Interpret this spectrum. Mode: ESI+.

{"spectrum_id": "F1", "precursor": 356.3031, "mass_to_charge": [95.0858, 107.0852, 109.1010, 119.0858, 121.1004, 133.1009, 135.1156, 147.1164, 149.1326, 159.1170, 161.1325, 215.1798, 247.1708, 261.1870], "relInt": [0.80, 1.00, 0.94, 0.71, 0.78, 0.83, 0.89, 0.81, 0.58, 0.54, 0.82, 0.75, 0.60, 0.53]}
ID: Low-mass fragments fit 161.1325 C12H17+, 149.1326 C11H17+, 147.1164 C11H15+, 133.1009 C10H13+, 121.1004 C9H13+, 119.0858 C9H11+, 109.1010 C8H13+, 107.0852 C8H11+, 95.0858 C7H11+. No formula scored well. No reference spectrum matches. Retention time: 6.0 min.

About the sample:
Organism or sample type: Gardnerella vaginalis
MS platform: maXis
Time: 72 h anaerobic incubation
Strain: Gardnerella vaginalis JCP8481B
Extract: methanol
Method: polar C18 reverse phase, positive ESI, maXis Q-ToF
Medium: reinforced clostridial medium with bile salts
Material: bacterial culture
Dataset: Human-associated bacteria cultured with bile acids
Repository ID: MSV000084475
